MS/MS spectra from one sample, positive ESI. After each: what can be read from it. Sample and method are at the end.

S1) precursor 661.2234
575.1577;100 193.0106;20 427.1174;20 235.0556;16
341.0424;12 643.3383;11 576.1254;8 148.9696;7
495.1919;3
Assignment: Tentative composition C36H37O12+. A better scan would help confirm this. Eluted at 853 s.

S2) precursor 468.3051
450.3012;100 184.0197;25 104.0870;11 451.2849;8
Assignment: The ion is C22H47NO7P+. A better scan would help confirm this. Eluted at 854 s.

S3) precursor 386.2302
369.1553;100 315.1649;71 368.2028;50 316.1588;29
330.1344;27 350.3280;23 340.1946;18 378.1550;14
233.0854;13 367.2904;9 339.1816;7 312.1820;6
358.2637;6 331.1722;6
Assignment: Tentative composition C23H32NO4+. A better scan would help confirm this. Much of the strong signal is not assigned to this ion. Eluted at 855 s.

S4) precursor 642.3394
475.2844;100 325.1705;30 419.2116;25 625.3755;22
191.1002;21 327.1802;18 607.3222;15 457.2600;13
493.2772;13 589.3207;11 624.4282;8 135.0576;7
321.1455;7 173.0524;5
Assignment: The ion is C39H48NO7+. A better scan would help confirm this. Eluted at 859 s.

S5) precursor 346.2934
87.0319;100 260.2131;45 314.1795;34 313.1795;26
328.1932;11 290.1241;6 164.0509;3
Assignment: Tentative composition C19H40NO4+. Confidence 0.59. Eluted at 860 s.
Assigned peaks: 260.2131 C18H28O+•

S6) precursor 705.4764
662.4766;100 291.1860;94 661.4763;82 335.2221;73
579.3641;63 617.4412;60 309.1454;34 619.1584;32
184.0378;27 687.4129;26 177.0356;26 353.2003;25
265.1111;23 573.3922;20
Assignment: Tentative composition C37H69O12+. A better scan would help confirm this. Much of the strong signal is not assigned to this ion. Eluted at 867 s.

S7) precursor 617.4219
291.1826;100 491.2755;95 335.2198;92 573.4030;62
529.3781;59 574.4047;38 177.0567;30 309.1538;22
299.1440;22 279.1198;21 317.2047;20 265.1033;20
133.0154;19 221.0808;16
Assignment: The ion is C33H61O10+. A better scan would help confirm this. Eluted at 880 s.

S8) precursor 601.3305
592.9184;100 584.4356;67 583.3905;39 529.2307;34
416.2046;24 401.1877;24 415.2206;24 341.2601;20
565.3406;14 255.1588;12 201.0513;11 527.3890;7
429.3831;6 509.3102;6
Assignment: The ion is C27H54O12P+. A better scan would help confirm this. Much of the strong signal is not assigned to this ion. Eluted at 880 s.

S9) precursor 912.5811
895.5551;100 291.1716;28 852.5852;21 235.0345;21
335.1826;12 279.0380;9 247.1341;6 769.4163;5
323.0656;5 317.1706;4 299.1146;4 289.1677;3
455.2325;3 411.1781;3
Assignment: C45H86NO17+; most likely C45H82O17 as [M+NH4]+. No structure assigned. A better scan would help confirm this. Confidence 0.76. Eluted at 883 s.
Assigned peaks: 291.1716 C21H23O+ | 335.1826 C19H27O5+ | 769.4163 C36H65O17+ | 895.5551 C45H83O17+ (NH3 lost)
Candidates for C45H82O17 [M+NH4]+, with the chance of each: 0.14 CCCCCCCCCc1ccc(OCCOCCOCCOCCOCCOCCOCCOCCOCCOCCOCCOCCOCCOCCOCC(=O)O)cc1 (in silico) | 0.04 CCC(C)CCC(CC)c1ccc(OCCOCCOCCOCCOCCOCCOCCOCCOCCOCCOCCOCCOCCOCCOCC(=O)O)cc1 | 0.82 not listed

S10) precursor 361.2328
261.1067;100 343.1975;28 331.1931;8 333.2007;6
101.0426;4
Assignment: Tentative composition C20H34NaO4+. Another ion of the same compound would help confirm this. Much of the strong signal is not assigned to this ion. Eluted at 887 s.

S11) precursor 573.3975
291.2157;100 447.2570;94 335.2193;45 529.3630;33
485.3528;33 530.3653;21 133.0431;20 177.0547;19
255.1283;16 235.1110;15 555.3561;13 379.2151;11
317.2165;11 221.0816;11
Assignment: C31H57O9+; most likely C31H56O9 as [M+H]+. No structure assigned. A better scan would help confirm this. Confidence 0.83. Eluted at 888 s.
Assigned peaks: 177.0547 C10H9O3+ | 235.1110 C17H15O+ | 291.2157 C15H31O5+ | 447.2570 C22H39O9+
Candidates for C31H56O9 [M+H]+, with the chance of each: 0.43 CCCCCCCCCc1ccc(OCCOCCOCCOCCOCCOCCOCCOCCO)cc1 | 0.03 CCCCCCC(C)(C)c1ccc(OCCOCCOCCOCCOCCOCCOCCOCCO)cc1 | 0.03 CCC(C)CCC(CC)c1ccc(OCCOCCOCCOCCOCCOCCOCCOCCO)cc1 | 0.51 not listed

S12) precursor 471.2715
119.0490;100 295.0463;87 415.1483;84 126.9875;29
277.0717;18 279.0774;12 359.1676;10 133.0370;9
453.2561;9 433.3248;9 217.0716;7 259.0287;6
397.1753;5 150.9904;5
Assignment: Tentative composition C28H39O6+. Much of the strong signal is not assigned to this ion. Eluted at 892 s.

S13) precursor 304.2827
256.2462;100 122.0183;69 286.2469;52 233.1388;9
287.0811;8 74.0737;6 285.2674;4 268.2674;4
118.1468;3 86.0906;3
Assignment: Tentative composition C17H38NO3+. A better scan would help confirm this. Much of the strong signal is not assigned to this ion. Eluted at 895 s.

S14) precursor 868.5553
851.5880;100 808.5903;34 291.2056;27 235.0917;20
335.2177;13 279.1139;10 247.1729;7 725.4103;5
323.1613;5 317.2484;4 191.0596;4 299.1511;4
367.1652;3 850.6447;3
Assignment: Tentative composition C43H82NO16+. A better scan would help confirm this. Much of the strong signal is not assigned to this ion. Eluted at 895 s.

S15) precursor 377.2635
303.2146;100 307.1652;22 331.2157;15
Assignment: Tentative composition C21H38NaO4+. A better scan would help confirm this. Much of the strong signal is not assigned to this ion. Eluted at 899 s.

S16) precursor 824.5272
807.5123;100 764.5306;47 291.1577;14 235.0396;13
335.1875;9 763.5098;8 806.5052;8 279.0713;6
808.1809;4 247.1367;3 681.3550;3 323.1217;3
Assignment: The ion is C41H78NO15+. A better scan would help confirm this. Eluted at 900 s.

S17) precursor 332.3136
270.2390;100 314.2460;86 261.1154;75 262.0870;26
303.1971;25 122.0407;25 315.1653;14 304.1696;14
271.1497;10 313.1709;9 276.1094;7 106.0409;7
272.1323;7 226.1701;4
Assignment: The ion is C19H42NO3+. A better scan would help confirm this. Much of the strong signal is not assigned to this ion. Eluted at 905 s.

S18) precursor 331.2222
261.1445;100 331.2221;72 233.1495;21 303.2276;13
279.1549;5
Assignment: Neutral losses: CO to 303.2276. Candidate ion formulas, none certain: C19H32NaO3+ (score 0.46, explains 90%). Eluted at 915 s.

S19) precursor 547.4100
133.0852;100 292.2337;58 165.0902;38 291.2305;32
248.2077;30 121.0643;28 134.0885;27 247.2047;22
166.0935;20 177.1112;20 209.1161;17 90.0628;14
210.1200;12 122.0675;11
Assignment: By mass alone: 133.0852 C6H13O3+, 121.0643 C8H9O+. Candidate ion formulas, none certain: C29H59N2O5S+ (score 0.12, explains 81%). Eluted at 918 s.

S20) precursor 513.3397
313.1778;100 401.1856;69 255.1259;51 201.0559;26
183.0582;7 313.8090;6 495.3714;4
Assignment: Tentative composition C28H49O8+. A better scan would help confirm this. Much of the strong signal is not assigned to this ion. Eluted at 926 s.

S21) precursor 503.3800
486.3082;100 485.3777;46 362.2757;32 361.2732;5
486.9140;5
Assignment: Tentative composition C30H51N2O4+. A better scan would help confirm this. Much of the strong signal is not assigned to this ion. Eluted at 932 s.

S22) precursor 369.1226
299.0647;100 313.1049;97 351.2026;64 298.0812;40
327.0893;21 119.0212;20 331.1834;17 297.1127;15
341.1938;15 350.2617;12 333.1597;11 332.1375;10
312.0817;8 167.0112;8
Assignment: The ion is C21H22O4P+. A better scan would help confirm this. Eluted at 943 s.

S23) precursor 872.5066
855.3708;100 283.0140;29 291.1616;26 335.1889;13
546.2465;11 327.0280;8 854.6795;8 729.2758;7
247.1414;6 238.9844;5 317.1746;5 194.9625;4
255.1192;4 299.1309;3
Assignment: Tentative composition C48H74NO13+. A better scan would help confirm this. Much of the strong signal is not assigned to this ion. Eluted at 949 s.

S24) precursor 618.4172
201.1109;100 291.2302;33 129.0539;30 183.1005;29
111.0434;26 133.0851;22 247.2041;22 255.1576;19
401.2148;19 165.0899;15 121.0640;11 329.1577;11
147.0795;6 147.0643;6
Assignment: Tentatively CCCCCCCCCc1ccc(OCCOCCOCCOCCOCCOCCOCCOCCC(=O)O)cc1 (C32H56O10, [M+NH4]+). Confidence 0.61. Eluted at 952 s.
Assigned peaks: 111.0434 C6H7O2+ | 121.0640 C8H9O+ | 129.0539 C6H9O3+ | 133.0851 C6H13O3+ | 147.0643 C6H11O4+ | 147.0795 C10H11O+ | 165.0899 C10H13O2+ | 183.1005 C10H15O3+ | 201.1109 C10H17O4+ | 247.2041 C17H27O+ | 255.1576 C14H23O4+ | 291.2302 C19H31O2+ | 329.1577 C16H25O7+ | 401.2148 C20H33O8+
Candidates for C32H56O10 [M+NH4]+, with the chance of each: 0.61 CCCCCCCCCc1ccc(OCCOCCOCCOCCOCCOCCOCCOCCC(=O)O)cc1 | 0.39 not listed

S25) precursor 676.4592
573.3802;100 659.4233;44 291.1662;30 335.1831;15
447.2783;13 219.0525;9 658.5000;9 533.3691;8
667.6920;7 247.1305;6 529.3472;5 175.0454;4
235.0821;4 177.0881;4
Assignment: The ion is C35H66NO11+. A better scan would help confirm this. Eluted at 953 s.

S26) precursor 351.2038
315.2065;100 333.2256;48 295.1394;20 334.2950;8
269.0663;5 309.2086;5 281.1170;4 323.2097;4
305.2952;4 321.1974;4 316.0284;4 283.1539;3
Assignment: Tentative composition C22H27N2O2+. A better scan would help confirm this. Eluted at 954 s.

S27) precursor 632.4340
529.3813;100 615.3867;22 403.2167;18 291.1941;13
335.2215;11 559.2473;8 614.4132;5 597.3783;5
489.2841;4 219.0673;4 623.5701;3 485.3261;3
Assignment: Tentative composition C33H62NO10+. A better scan would help confirm this. Eluted at 963 s.

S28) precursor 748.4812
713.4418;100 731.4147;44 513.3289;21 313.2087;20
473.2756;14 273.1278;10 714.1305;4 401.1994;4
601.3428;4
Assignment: Tentative composition C38H70NO13+. A better scan would help confirm this. Confidence 0.83. Eluted at 976 s.
Assigned peaks: 513.3289 C27H47NO8+• | 713.4418 C38H65O12+ (H2O + NH3 lost)

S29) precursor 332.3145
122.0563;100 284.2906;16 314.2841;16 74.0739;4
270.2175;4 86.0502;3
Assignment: Tentative composition C19H42NO3+. A better scan would help confirm this. Much of the strong signal is not assigned to this ion. Eluted at 976 s.

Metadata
Species: Homo sapiens
Acquired on: LTQ Orbitrap Velos
Preparation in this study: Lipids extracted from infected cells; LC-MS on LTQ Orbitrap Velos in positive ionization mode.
Strain: 2B4
Material: cells
Time: 48 h post-infection
Method: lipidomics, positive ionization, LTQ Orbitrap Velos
Dose: MOI 5
Treatment: mock infection
Study: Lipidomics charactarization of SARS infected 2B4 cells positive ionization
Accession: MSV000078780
